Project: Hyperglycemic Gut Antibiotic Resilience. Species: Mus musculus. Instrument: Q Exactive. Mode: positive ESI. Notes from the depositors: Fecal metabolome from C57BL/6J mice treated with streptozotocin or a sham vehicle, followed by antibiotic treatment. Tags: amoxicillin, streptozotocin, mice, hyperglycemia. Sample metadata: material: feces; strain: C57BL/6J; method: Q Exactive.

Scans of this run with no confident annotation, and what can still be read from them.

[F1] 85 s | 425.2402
(56.0497 2) "C3H6N+"
(67.0545 2) "C5H7+"
(69.0699 5) "C5H9+"
(70.0652 11) "C4H8N+"
(72.0443 3) "C3H6NO+"
(72.0809 2) "C4H10N+"
(82.0650 4) "C5H8N+"
(84.0809 32) "C5H10N+"
(86.0966 11) "C5H12N+"
(110.0714 3) "C5H8N3+"
(110.0968 3) "C7H12N+"
(122.0716 4) "C6H8N3+"
(125.0711 5) "C6H9N2O+"
(130.0865 5) "C6H12NO2+"
(136.0764 2) "C8H10NO+"
(163.0872 5) "C9H11N2O+"
(191.1183 23) "C11H15N2O+"
(193.1335 2) "C11H17N2O+"
(210.1601 2) "C11H20N3O+"
(275.1758 9) "C16H23N2O2+"
(316.2004 3)
(318.2184 11) "C18H28N3O2+"
(320.1971 4) "C17H26N3O3+"
(362.2068 30) "C19H28N3O4+"
(380.2188 5) "C19H30N3O5+"
(381.2483 2) "C19H33N4O4+"
(383.2271 2)
(425.2403 100) "C20H33N4O6+ (precursor)"
Annotation?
Ion C20H33N4O6+, likely [M+H]+ of C20H32N4O6; structure open.

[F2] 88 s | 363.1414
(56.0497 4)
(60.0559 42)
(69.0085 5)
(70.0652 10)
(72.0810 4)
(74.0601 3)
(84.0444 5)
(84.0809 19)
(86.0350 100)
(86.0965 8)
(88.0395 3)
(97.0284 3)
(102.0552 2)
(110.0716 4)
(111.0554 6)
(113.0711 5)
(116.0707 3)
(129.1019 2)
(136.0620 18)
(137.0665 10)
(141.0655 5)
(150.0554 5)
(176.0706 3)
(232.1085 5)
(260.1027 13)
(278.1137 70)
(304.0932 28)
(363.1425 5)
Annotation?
By mass alone: 141.0655 C6H9N2O2+, 136.0620 C5H6N5+, 111.0554 C5H7N2O+, 86.0965 C5H12N+, 84.0809 C5H10N+, 70.0652 C4H8N+, 69.0085 C2HN2O+.

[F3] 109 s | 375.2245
(56.0498 4) "C3H6N+"
(70.0289 2)
(70.0652 6) "C4H8N+"
(72.0810 4) "C4H10N+"
(84.0446 3)
(84.0809 100) "C5H10N+"
(86.0965 14) "C5H12N+"
(101.1074 3)
(110.0715 3)
(129.1023 22) "C6H13N2O+"
(130.0862 6) "C6H12NO2+"
(143.1185 2)
(147.1128 4)
(157.0975 4)
(201.1239 3)
(226.1176 3)
(244.1287 4)
(262.1410 2)
(375.2247 28) "C16H31N4O6+ (precursor)"
What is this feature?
Ion C16H31N4O6+, likely [M+H]+ of C16H30N4O6; structure open.
Ranked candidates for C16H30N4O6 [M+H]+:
isoleucylaspartyllysine, CCC(C)C(N)C(=O)NC(CC(=O)O)C(=O)NC(CCCCN)C(=O)O 0.24
leucylaspartyllysine, CC(C)CC(N)C(=O)NC(CC(=O)O)C(=O)NC(CCCCN)C(=O)O 0.07
other 0.69

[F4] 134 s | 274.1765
(55.0545 2)
(60.0446 2)
(69.0698 2)
(70.0652 8) "C4H8N+"
(72.0809 8) "C4H10N+"
(84.0809 5) "C5H10N+"
(86.0965 100) "C5H12N+"
(98.0600 2)
(107.0493 14) "C7H7O+"
(110.0600 6) "C6H8NO+"
(112.0213 2)
(114.0664 3)
(119.0494 2)
(121.0285 9) "C7H5O2+"
(126.0220 13)
(133.0318 4)
(152.0706 2)
(157.0432 8)
(157.1338 48) "C8H17N2O+"
(161.0925 4)
(162.0546 2)
(164.0711 3)
(167.0336 4)
(175.1191 3)
(185.1286 28) "C9H17N2O2+"
(196.0610 2)
(203.1388 4)
(256.0645 8)
What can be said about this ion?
Ion C12H24N3O4+, likely [M+H]+ of C12H23N3O4; structure open. Likely class: Polypeptides.
Ranked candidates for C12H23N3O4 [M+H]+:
Ile-Ala-Ala, CCC(C)C(N)C(=O)NC(C)C(=O)NC(C)C(=O)O 0.13
Leu-Ala-Ala, CC(C)CC(N)C(=O)NC(C)C(=O)NC(C)C(=O)O 0.07
Ala-Ile-Ala, CCC(C)C(NC(=O)C(C)N)C(=O)NC(C)C(=O)O 0.05
Ala-Leu-Ala, CC(C)CC(NC(=O)C(C)N)C(=O)NC(C)C(=O)O 0.03
other 0.72

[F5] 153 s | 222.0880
(58.0654 10) "C3H8N+"
(65.0387 2)
(79.0544 3)
(91.0542 11) "C7H7+"
(103.0543 3)
(105.0699 3)
(106.0654 3)
(107.0493 4)
(117.0701 4)
(118.0415 3)
(118.0652 3)
(119.0493 9) "C8H7O+"
(119.0730 24) "C8H9N+•"
(130.0653 3)
(133.0636 3)
(134.0602 94) "C8H8NO+"
(135.0438 5) "C8H7O2+"
(143.0736 6)
(158.0966 37)
(163.0405 2)
(176.1069 100)
(178.1224 5)
(204.0771 18) "C10H10N3O2+"
(222.0874 46) "C10H12N3O3+ (precursor)"
Which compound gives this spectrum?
Ion C10H12N3O3+, likely [M+H]+ of C10H11N3O3; structure open.

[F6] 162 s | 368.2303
(55.0545 2)
(70.0651 8) "C4H8N+"
(72.0809 10) "C4H10N+"
(83.0604 7) "C4H7N2+"
(84.0809 15) "C5H10N+"
(86.0964 3)
(93.0450 6) "C5H5N2+"
(95.0606 8) "C5H7N2+"
(110.0714 100) "C5H8N3+"
(120.0810 6) "C8H10N+"
(130.0866 2)
(138.0662 5) "C6H8N3O+"
(164.1185 22) "C9H14N3+"
(207.1131 3)
(209.1399 30) "C10H17N4O+"
(231.1705 2)
(237.1107 2)
(237.1347 41) "C11H17N4O2+"
(255.1452 2)
(368.2301 19) "C17H30N5O4+ (precursor)"
Annotation?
Ion C17H30N5O4+, likely [M+H]+ of C17H29N5O4; structure open.
Ranked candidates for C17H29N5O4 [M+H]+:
CC(C)CC(NC(=O)C(NC(=O)C(N)Cc1cnc[nH]1)C(C)C)C(=O)O 0.12
CCC(C)C(NC(=O)C(NC(=O)C(N)Cc1cnc[nH]1)C(C)C)C(=O)O 0.09
other 0.79

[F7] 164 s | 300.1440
(55.0545 8) "C4H7+"
(56.0499 7) "C3H6N+"
(67.0544 4)
(69.0334 13) "C4H5O+"
(69.0700 5) "C5H9+"
(70.0653 27) "C4H8N+"
(72.0809 6) "C4H10N+"
(81.0700 7) "C6H9+"
(83.0492 6) "C5H7O+"
(84.0809 39) "C5H10N+"
(86.0965 13) "C5H12N+"
(87.0443 5) "C4H7O2+"
(95.0603 3)
(98.9844 3)
(100.0758 9) "C5H10NO+"
(101.0599 24) "C5H9O2+"
(118.0864 68) "C5H12NO2+"
(123.0441 6) "C7H7O2+"
(126.0918 15) "C7H12NO+"
(129.1027 4)
(141.0553 5) "C7H9O3+"
(154.0862 15) "C8H12NO2+"
(165.0549 100) "C9H9O3+"
(183.0655 80) "C9H11O4+"
(187.1078 8)
(223.0786 5)
(265.0886 6)
(265.2536 3)
What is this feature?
Tentative composition C14H22NO6+.

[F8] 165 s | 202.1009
(57.0339 4) "C3H5O+"
(70.0652 17) "C4H8N+"
(71.0491 6) "C4H7O+"
(72.0809 8) "C4H10N+"
(73.0106 6) "C3H5S+"
(82.0653 5) "C5H8N+"
(84.0809 87) "C5H10N+"
(86.0601 4) "C4H8NO+"
(86.0965 17) "C5H12N+"
(95.0856 7) "C7H11+"
(98.0599 5) "C5H8NO+"
(100.0758 9) "C5H10NO+"
(112.0507 8) "C4H6N3O+"
(112.0758 58) "C6H10NO+"
(114.0916 4) "C6H12NO+"
(126.0663 8) "C5H8N3O+"
(129.0371 45) "C6H9OS+"
(132.0844 20) "C6H14NS+"
(138.0919 4) "C8H12NO+"
(142.0865 6)
(146.0602 5)
(154.0977 44) "C7H12N3O+"
(156.1021 14)
(156.1380 17)
(174.1060 12) "C7H16N3S+"
(184.0967 11)
(200.0714 4)
(202.1014 100) "C8H16N3OS+ (precursor)"
Which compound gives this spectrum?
Tentative composition C8H16N3OS+.
